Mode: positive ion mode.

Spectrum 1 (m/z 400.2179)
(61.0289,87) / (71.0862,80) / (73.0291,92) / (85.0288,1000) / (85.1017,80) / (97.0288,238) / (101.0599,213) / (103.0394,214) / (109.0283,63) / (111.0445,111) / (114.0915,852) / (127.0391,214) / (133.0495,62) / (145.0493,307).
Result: Low-mass fragments fit 133.0495 C5H9O4+, 127.0391 C6H7O3+, 114.0915 C6H12NO+, 111.0445 C6H7O2+, 109.0283 C6H5O2+, 103.0394 C4H7O3+, 101.0599 C5H9O2+, 97.0288 C5H5O2+, 85.1017 C6H13+, 85.0288 C4H5O2+, 73.0291 C3H5O2+, 61.0289 C2H5O2+. Retention 1.6 min.

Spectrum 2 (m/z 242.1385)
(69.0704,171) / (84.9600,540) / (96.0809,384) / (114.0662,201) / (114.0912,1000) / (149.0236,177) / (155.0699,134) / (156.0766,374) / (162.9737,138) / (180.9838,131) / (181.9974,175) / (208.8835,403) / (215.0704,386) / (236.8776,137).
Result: Low-mass fragments fit 114.0912 C6H12NO+, 96.0809 C6H10N+, 69.0704 C5H9+. Retention 1.6 min.

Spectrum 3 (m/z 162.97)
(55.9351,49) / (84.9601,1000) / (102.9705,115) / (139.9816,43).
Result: Likely inorganic or metal-containing ion. (p = 0.80). Retention 1.5 min.

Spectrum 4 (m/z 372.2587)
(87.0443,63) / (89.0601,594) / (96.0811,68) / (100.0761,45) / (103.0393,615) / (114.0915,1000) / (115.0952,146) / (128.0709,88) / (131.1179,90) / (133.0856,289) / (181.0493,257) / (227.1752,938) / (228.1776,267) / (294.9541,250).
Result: Low-mass fragments fit 131.1179 C6H15N2O+, 128.0709 C6H10NO2+, 114.0915 C6H12NO+, 103.0393 C4H7O3+, 96.0811 C6H10N+, 89.0601 C4H9O2+, 87.0443 C4H7O2+. Retention 1.4 min.

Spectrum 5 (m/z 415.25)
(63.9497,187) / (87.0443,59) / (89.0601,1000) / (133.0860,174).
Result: Low-mass fragments fit 89.0601 C4H9O2+, 87.0443 C4H7O2+. Retention 1.7 min.

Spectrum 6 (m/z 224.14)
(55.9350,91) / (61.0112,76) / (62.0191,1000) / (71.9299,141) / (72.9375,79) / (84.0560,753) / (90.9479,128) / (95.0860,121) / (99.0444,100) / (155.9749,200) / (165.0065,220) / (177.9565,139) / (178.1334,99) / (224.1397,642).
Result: Low-mass fragments fit 99.0444 C5H7O2+, 95.0860 C7H11+, 84.0560 C3H6N3+. Retention 1.7 min.

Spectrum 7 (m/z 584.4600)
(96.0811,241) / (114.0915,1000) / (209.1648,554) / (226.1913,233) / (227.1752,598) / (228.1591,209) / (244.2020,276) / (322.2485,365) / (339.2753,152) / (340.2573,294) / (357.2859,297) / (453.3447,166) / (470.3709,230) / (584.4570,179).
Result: Ion formula probably C30H59N6O5+. The selected precursor is its M+1 isotope peak. (p = 0.57). Retention 1.6 min.

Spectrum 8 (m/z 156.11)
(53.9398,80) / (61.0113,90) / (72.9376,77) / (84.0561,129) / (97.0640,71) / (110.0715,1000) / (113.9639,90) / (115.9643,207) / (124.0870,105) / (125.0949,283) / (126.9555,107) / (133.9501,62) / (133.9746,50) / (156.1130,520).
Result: No confident match or formula. Retention 1.4 min.

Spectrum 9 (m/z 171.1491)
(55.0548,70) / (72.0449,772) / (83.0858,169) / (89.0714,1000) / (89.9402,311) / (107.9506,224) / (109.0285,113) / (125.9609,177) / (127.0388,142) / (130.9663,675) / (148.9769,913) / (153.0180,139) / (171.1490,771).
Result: Low-mass fragments fit 89.0714 C3H9N2O+, 83.0858 C6H11+, 72.0449 C3H6NO+, 55.0548 C4H7+. Retention 1.7 min.

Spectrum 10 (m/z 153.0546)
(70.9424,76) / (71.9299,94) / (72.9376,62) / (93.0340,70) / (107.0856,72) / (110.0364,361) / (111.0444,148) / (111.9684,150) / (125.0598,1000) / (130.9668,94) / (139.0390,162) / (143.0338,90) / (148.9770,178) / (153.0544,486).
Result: Low-mass fragments fit 139.0390 C7H7O3+, 125.0598 C7H9O2+, 111.0444 C6H7O2+, 93.0340 C6H5O+. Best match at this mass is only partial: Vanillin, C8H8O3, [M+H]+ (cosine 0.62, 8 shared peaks). Retention 1.5 min.

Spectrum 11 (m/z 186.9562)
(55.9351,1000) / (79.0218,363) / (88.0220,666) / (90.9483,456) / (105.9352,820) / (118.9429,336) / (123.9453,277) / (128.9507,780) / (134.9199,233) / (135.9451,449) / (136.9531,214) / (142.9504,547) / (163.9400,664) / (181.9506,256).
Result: Likely inorganic or metal-containing ion. (p = 0.80). Retention 1.4 min.

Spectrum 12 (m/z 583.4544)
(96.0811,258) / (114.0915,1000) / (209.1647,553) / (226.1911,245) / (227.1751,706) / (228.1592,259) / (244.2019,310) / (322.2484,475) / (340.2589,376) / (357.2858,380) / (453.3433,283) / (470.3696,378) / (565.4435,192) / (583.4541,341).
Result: Low-mass fragments fit 114.0915 C6H12NO+, 96.0811 C6H10N+. Retention 1.6 min.

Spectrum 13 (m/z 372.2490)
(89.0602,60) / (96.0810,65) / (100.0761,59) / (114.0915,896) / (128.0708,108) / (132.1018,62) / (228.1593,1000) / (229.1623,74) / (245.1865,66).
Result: Low-mass fragments fit 132.1018 C6H14NO2+, 128.0708 C6H10NO2+, 114.0915 C6H12NO+, 100.0761 C5H10NO+, 96.0810 C6H10N+, 89.0602 C4H9O2+. Retention 1.7 min.

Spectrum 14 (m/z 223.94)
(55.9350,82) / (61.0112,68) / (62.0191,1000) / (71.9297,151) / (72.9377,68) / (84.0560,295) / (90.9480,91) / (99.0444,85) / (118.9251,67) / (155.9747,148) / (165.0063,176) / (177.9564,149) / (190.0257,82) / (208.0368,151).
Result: Likely inorganic or metal-containing ion. (p = 0.80). Retention 1.7 min.

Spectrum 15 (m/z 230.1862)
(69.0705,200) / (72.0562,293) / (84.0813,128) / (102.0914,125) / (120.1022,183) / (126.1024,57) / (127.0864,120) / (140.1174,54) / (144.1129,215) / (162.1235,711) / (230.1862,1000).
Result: Low-mass fragments fit 162.1235 C6H16N3O2+, 144.1129 C6H14N3O+, 127.0864 C6H11N2O+, 126.1024 C6H12N3+, 120.1022 C5H14NO2+, 102.0914 C5H12NO+, 84.0813 C5H10N+, 72.0562 C2H6N3+, 69.0705 C5H9+. Retention 1.5 min.

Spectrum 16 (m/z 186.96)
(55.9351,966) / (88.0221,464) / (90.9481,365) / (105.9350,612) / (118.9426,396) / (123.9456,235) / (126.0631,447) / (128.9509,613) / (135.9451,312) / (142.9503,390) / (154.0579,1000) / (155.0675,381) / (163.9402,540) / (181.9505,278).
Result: Likely inorganic or metal-containing ion. (p = 0.80). Retention 1.4 min.

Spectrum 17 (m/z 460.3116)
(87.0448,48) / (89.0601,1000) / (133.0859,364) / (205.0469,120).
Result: Low-mass fragments fit 89.0601 C4H9O2+. Retention 1.7 min.

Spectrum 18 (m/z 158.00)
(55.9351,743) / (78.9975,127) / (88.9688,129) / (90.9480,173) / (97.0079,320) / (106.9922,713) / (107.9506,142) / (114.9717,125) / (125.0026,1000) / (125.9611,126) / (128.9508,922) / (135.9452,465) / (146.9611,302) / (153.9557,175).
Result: Likely inorganic or metal-containing ion. (p = 0.80). Retention 1.5 min.

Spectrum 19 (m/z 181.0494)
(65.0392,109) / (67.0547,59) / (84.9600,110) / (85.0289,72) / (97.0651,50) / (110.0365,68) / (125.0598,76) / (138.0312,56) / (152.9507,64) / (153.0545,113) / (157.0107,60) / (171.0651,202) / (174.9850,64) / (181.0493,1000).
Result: Low-mass fragments fit 153.0545 C8H9O3+, 125.0598 C7H9O2+, 97.0651 C6H9O+, 85.0289 C4H5O2+, 67.0547 C5H7+, 65.0392 C5H5+. Retention 1.4 min.

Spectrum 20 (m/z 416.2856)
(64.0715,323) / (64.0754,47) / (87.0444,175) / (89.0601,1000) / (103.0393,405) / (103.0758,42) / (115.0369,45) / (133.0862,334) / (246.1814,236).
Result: Low-mass fragments fit 103.0393 C4H7O3+, 89.0601 C4H9O2+, 87.0444 C4H7O2+. Retention 1.6 min.

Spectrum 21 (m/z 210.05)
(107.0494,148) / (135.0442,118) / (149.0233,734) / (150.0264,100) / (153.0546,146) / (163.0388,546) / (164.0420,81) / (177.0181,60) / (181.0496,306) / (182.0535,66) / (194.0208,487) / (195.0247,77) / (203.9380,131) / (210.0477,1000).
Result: No confident match or formula. Retention 1.7 min.

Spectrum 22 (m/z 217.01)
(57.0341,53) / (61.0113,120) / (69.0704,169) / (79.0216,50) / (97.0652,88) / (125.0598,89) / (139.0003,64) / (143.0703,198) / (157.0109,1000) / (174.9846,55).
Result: Low-mass fragments fit 57.0341 C3H5O+. Retention 1.5 min.

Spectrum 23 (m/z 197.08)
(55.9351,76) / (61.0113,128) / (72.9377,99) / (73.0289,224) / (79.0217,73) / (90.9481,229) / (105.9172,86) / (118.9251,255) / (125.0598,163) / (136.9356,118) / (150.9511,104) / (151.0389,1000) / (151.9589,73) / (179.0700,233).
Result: Low-mass fragments fit 125.0598 C7H9O2+, 73.0289 C3H5O2+. Retention 1.3 min.

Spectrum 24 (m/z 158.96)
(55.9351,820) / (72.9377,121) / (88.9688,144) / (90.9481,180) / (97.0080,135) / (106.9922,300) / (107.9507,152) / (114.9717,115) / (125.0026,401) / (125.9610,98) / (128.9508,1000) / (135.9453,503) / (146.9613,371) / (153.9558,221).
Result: Likely inorganic or metal-containing ion. (p = 0.80). Retention 1.6 min.

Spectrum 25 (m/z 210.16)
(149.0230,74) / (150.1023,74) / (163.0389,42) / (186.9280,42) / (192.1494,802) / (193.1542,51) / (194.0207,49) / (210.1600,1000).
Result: Low-mass fragments fit 150.1023 C8H12N3+. Retention 1.5 min.

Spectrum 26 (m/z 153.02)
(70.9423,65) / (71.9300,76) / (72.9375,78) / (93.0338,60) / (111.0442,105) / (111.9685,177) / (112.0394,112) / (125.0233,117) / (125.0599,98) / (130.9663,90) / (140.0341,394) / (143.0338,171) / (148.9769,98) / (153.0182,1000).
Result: Low-mass fragments fit 125.0233 C6H5O3+, 93.0338 C6H5O+. Retention 1.4 min.

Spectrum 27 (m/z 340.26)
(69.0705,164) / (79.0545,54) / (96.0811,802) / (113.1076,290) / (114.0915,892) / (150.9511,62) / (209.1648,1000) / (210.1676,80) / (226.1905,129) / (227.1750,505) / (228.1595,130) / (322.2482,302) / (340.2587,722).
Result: Low-mass fragments fit 114.0915 C6H12NO+, 113.1076 C6H13N2+, 96.0811 C6H10N+, 79.0545 C6H7+, 69.0705 C5H9+. Retention 1.4 min.

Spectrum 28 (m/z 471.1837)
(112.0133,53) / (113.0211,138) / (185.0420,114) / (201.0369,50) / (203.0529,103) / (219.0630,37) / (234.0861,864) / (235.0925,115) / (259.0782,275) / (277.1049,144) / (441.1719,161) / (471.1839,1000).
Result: No confident match or formula. Retention 1.6 min.

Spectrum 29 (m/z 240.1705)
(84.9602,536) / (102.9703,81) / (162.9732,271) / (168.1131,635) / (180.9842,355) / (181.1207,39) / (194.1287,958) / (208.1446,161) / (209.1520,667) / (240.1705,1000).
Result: Low-mass fragments fit 168.1131 C8H14N3O+. Retention 1.7 min.

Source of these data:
Species: Euphorbiaceae
Mass spectrometer: Q-Exactive Plus
Preparation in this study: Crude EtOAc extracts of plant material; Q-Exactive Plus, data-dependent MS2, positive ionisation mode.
Extract: ethyl acetate
Material: plant crude extract
Method: Q-Exactive Plus, ddMS2, positive mode
Setting: New Caledonia
Data set: New Caledonian Euphorbiaceae part1
Repository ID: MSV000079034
